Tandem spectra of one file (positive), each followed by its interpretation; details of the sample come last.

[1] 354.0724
strong (>30%): 354.0714 [C15H14F2N3O3S+ precursor] 170.0271 [C7H8NO2S+ (C8H6F2N2O lost)] 138.0550 [C7H8NO2+] 126.0550 [C6H8NO2+] 110.0601 [C6H8NO+]
medium (5-30%): 156.0655 319.1538 185.0520 [C8H7F2N2O+ (C7H7NO2S lost)] 337.1640 291.1585 301.1429 321.0921 [C15H13F2N3O3+•] 273.1479 337.1273 319.1168 291.1221 231.1379 245.1534
Annotation?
Likely 4'-O-Demethyl pantoprazole sulfide, COc1c(CSc2nc3ccc(OC(F)F)cc3[nH]2)[nH]ccc1=O or a close isomer (C15H13F2N3O3S, [M+H]+). Class: Benzimidazoles. (p = 0.81). RT = 5.9 min.
Possible structures for C15H13F2N3O3S [M+H]+ (probability): 4'-O-Demethyl pantoprazole sulfide, COc1c(CSc2nc3ccc(OC(F)F)cc3[nH]2)[nH]ccc1=O: 0.18 | none of these: 0.82

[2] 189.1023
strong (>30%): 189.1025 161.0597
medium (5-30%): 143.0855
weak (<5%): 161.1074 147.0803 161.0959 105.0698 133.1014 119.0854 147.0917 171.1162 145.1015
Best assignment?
Tentative composition C11H13N2O+. RT = 6.0 min

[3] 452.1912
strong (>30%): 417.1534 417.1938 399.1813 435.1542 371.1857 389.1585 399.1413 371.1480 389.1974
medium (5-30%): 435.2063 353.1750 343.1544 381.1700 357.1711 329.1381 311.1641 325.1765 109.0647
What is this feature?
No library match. No formula scored well. Neutral losses: H2O + NH3 to 417.1534. By mass alone: 109.0647 C7H9O+. RT = 6.3 min

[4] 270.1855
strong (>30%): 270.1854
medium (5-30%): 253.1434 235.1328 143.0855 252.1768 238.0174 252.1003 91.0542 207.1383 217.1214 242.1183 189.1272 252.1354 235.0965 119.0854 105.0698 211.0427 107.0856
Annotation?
Tentative composition C18H24NO+. RT = 6.3 min

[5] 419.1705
strong (>30%): 401.1968 401.1583 [C22H25O7+ (H2O lost)] 383.1894 373.1614 355.1909 355.1538 [C21H23O5+ (CH2O2 + H2O lost)] 383.1433 109.0649 [C7H9O+] 373.2081 337.1808 135.0806 [C9H11O+] 327.1596 [C20H23O4+ (C2H4O4 lost)] 313.1436 [C19H21O4+ (C3H6O4 lost)] 121.1011 [C9H13+] 123.0806 [C8H11O+] 295.1696 [C20H23O2+ (C2H4O6 lost)] 173.0962 [C12H13O+] 295.1335 [C19H19O3+ (C3H8O5 lost)]
Annotation?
Ion formula C22H27O8+; adduct and structure open. A better scan would help confirm this. (p = 0.91). RT = 6.5 min

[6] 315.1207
strong (>30%): 315.1200 [C16H20NaO5+ precursor]
weak (<5%): 297.1489 125.0961 [C8H13O+ (C8H7NaO4 lost)] 269.1535 297.1129 269.1174 227.1061 [C15H15O2+ (CH5NaO3 lost)] 255.0996 [C14H16NaO3+ (C2H4O2 lost)] 252.1308 135.0803 [C9H11O+ (C7H9NaO4 lost)] 107.0857 [C8H11+] 121.1013 [C9H13+ (C7H7NaO5 lost)] 95.0853 [C7H11+] 213.1282 [C15H17O+ (CH3NaO4 lost)] 123.0800 [C8H11O+ (C8H9NaO4 lost)] 145.1013 [C11H13+ (C5H7NaO5 lost)] 183.1162 [C14H15+ (C2H5NaO5 lost)] 95.0491 [C6H7O+]
Identity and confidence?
Tentative composition C16H20NaO5+. (p = 0.58). RT = 6.8 min

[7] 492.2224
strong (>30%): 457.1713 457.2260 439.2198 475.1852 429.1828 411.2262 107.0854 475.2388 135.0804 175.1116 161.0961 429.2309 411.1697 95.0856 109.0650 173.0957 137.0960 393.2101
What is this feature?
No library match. No formula scored well. By mass alone: 137.0960 C9H13O+, 135.0804 C9H11O+, 109.0650 C7H9O+, 107.0854 C8H11+, 95.0856 C7H11+. RT = 7.0 min

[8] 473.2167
strong (>30%): 473.2157 [C26H33O8+ precursor] 455.2040 423.1800 [C25H27O6+ (CH6O2 lost)] 279.1386 [C19H19O2+ (C7H14O6 lost)] 395.1848 [C24H27O5+ (C2H6O3 lost)]
medium (5-30%): 223.1128 325.1440 [C20H21O4+ (C6H12O4 lost)] 253.1221 [C17H17O2+] 251.1434 [C18H19O+] 107.0854 [C8H11+] 413.1944 [C24H29O6+ (C2H4O2 lost)] 339.1586 [C21H23O4+ (C5H10O4 lost)] 427.2086 349.1796 [C23H25O3+ (C3H8O5 lost)] 119.0856 [C9H11+] 367.1907 [C23H27O4+ (C3H6O4 lost)] 95.0855 [C7H11+] 135.0802 [C9H11O+]
Annotation?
Ion formula C26H33O8+; adduct and structure open. (p = 0.98). RT = 7.5 min

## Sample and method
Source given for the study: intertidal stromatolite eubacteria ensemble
MS platform: Q Exactive
Setting: stromatolite barrage pool
Site: S1
Extract: methanol (100%)
Material: pool water (dissolved organic matter)
Method: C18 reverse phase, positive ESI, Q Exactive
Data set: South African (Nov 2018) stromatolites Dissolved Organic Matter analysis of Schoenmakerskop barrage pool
